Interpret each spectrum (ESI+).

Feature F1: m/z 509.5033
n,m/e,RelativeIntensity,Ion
1,96.090,48,
2,140.919,39,
3,142.938,190,
4,167.127,32,
5,203.126,57,
6,204.975,28,
7,226.215,109,C14H28NO+
8,239.135,44,
9,243.250,54,
10,253.262,269,C16H33N2+
11,254.204,33,
12,254.249,669,C16H32NO+
13,254.751,28,
14,255.254,168,
15,271.270,121,
16,281.302,118,
17,282.235,67,
18,282.280,846,C18H36NO+
19,282.904,29,
20,283.287,150,
21,299.302,167,
22,310.309,171,C20H40NO+
23,327.345,29,
24,339.102,42,
25,491.491,47,
26,507.287,32,
27,507.330,40,
28,509.502,1000,precursor
Result: Tentatively N-[2-(tetradecanoylamino)ethyl]hexadecanamide, CCCCCCCCCCCCCCCC(=O)NCCNC(=O)CCCCCCCCCCCCC or a related isomer (C32H64N2O2, [M+H]+). (p = 0.60). RT = 581 s.
Possible structures for C32H64N2O2 [M+H]+ (probability): N-[2-(tetradecanoylamino)ethyl]hexadecanamide, CCCCCCCCCCCCCCCC(=O)NCCNC(=O)CCCCCCCCCCCCC 60%; other 40%

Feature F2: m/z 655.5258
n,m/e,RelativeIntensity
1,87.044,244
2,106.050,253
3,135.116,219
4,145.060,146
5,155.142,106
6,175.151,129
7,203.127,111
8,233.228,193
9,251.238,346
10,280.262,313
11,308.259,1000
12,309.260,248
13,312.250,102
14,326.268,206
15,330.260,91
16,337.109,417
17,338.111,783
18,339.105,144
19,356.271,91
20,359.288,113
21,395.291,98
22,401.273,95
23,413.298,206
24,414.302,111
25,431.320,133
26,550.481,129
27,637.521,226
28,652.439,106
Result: Likely formula C37H70N2O7 ([M+H]+, ion C37H71N2O7+). RT = 562 s

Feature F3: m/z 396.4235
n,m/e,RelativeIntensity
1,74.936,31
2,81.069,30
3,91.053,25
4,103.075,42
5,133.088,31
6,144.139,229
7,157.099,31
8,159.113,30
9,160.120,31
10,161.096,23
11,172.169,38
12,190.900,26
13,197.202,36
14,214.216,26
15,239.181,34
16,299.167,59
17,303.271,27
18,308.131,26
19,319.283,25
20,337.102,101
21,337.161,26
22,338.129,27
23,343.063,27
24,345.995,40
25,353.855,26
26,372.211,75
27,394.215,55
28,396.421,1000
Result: Small ions: 144.139 C8H18NO+, 91.053 C7H7+. RT = 565 s

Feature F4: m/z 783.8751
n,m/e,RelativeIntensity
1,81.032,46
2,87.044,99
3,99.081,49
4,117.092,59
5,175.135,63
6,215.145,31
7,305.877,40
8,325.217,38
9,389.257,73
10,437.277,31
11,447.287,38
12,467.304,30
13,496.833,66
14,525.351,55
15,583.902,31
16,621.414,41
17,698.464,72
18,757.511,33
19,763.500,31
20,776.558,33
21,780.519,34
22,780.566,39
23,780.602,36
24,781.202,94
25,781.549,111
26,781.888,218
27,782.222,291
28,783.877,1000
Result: Small ions: 117.092 C6H13O2+, 99.081 C6H11O+, 87.044 C4H7O2+. RT = 579 s

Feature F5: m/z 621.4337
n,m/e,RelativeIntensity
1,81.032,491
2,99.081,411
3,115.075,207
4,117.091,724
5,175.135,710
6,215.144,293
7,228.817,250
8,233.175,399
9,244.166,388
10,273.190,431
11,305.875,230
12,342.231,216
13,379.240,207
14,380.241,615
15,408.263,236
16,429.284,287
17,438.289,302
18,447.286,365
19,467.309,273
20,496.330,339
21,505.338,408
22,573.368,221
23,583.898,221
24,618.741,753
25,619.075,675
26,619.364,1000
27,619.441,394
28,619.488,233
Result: Small ions: 99.081 C6H11O+. RT = 570 s

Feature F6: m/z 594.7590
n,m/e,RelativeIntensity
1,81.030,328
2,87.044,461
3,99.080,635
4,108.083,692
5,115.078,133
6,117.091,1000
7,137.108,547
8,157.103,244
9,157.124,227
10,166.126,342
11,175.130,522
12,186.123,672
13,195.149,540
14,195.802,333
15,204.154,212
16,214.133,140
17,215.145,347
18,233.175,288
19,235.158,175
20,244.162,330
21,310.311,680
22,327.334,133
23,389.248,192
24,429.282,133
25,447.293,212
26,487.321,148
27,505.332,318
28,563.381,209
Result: Small ions: 137.108 C8H13N2+, 117.091 C6H13O2+, 87.044 C4H7O2+. RT = 563 s

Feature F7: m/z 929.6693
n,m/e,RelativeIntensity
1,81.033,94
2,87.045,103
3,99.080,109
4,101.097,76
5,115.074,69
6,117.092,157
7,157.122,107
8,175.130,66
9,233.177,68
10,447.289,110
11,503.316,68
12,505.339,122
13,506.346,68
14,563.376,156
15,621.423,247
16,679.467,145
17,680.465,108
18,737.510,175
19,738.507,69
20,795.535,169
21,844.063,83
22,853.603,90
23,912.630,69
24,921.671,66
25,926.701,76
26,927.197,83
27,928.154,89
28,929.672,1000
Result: Small ions: 87.045 C4H7O2+. RT = 570 s

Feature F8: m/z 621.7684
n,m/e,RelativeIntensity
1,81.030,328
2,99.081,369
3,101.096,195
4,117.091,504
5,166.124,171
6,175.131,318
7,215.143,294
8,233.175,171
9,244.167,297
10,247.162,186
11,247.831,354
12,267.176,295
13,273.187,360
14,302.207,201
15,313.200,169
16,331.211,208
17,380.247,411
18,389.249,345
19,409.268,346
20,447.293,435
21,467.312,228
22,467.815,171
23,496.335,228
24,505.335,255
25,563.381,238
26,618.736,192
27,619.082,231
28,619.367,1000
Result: Small ions: 99.081 C6H11O+. RT = 571 s

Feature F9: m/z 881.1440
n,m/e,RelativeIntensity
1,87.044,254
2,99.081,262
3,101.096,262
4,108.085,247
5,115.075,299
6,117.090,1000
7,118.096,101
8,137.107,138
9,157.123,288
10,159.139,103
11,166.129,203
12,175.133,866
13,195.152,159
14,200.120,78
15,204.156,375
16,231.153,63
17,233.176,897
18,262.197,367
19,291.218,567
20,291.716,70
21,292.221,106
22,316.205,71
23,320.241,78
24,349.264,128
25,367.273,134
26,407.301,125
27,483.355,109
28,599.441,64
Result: Small ions: 157.123 C9H17O2+, 137.107 C8H13N2+, 99.081 C6H11O+, 87.044 C4H7O2+. RT = 561 s

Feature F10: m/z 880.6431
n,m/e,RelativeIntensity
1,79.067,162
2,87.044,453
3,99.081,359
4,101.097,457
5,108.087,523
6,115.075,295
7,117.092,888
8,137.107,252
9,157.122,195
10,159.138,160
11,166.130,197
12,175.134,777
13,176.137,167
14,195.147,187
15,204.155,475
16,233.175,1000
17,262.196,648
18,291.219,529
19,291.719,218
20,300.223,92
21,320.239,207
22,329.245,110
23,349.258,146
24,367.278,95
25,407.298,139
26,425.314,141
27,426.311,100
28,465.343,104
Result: Small ions: 137.107 C8H13N2+, 117.092 C6H13O2+, 101.097 C6H13O+, 87.044 C4H7O2+. RT = 560 s

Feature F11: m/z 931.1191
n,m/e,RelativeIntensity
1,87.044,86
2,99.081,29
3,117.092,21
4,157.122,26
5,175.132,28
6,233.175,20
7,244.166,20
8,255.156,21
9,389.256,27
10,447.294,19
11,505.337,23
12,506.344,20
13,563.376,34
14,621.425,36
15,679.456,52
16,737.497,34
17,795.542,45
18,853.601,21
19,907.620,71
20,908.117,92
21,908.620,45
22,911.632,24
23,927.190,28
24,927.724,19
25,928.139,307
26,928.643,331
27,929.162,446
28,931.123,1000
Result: Small ions: 99.081 C6H11O+, 87.044 C4H7O2+. RT = 579 s

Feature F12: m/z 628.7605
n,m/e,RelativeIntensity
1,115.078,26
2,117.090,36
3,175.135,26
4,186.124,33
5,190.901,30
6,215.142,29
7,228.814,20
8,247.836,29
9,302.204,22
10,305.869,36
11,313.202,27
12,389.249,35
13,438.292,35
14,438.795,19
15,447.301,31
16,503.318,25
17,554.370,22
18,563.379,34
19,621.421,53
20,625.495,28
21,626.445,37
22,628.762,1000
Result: Reads as inorganic or metal-containing ion. This scan alone may not settle the call. (p = 0.76). RT = 569 s

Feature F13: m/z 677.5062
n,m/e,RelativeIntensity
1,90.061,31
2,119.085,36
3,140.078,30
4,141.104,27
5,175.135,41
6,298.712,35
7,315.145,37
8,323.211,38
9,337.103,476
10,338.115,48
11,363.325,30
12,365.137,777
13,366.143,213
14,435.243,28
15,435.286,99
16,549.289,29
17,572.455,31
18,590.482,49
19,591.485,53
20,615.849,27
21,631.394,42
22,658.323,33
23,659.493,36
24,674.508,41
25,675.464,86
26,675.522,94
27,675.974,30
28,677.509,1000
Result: Ion formula probably C37H70N2NaO7+. RT = 562 s

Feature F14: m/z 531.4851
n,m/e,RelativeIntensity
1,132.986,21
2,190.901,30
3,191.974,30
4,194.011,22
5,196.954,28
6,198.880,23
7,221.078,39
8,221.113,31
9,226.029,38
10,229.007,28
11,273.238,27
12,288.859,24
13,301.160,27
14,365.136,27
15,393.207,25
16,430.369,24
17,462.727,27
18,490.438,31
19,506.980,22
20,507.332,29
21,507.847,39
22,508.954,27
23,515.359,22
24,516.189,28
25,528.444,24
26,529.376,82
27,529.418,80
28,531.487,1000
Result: Ion formula probably C32H64N2NaO2+. This ion alone may not settle the call. RT = 582 s

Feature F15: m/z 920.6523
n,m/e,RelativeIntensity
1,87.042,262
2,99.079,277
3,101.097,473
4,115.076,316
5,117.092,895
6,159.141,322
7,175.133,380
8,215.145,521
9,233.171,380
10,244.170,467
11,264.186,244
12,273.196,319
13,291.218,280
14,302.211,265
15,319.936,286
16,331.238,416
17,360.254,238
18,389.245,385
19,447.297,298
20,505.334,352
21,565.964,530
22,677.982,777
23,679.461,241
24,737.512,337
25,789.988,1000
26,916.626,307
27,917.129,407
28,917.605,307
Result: Small ions: 117.092 C6H13O2+, 115.076 C6H11O2+. RT = 568 s

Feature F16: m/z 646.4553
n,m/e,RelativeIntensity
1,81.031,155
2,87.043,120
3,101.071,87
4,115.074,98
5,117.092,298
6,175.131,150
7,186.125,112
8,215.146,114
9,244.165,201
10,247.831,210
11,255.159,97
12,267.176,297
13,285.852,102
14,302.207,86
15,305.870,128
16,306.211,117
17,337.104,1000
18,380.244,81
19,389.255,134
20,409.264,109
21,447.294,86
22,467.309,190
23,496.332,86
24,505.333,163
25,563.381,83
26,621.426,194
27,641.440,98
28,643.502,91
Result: Small ions: 117.092 C6H13O2+, 101.071 C4H9N2O+. RT = 582 s

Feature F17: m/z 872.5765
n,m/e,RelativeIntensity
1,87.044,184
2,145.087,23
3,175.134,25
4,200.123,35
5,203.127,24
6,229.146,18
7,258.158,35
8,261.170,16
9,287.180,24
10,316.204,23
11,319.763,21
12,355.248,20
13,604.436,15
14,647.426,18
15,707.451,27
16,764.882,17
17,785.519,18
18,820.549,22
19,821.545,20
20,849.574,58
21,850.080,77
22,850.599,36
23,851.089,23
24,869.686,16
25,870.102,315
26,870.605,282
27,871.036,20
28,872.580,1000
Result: Small ions: 145.087 C7H13O3+, 87.044 C4H7O2+. RT = 562 s

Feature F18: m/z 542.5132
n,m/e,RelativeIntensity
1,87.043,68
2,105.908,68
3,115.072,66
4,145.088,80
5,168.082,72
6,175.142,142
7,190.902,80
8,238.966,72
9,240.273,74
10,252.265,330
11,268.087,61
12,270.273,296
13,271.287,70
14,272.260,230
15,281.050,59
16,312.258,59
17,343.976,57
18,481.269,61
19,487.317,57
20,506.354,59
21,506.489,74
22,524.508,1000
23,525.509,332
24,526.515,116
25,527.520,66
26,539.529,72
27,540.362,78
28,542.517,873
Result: Ion formula C33H68NO4+; adduct and structure open. RT = 564 s

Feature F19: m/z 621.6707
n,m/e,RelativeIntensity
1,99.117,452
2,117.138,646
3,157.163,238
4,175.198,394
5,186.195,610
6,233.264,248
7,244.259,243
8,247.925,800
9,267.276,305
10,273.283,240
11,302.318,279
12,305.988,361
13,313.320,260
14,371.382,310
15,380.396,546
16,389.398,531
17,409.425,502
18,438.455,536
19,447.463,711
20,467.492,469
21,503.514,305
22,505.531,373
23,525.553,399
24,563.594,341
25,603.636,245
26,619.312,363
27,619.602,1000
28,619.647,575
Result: Small ions: 117.138 C6H17N2+, 99.117 C7H15+. RT = 573 s

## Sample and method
Organism or sample type: Homo sapiens
Mass spectrometer: maXis
Study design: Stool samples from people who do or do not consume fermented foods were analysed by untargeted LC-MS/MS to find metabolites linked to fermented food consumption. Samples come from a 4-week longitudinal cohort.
Sample: material: feces
Project: Danone fermentation study
Keywords: fecal, fermentation, fermented foods
MassIVE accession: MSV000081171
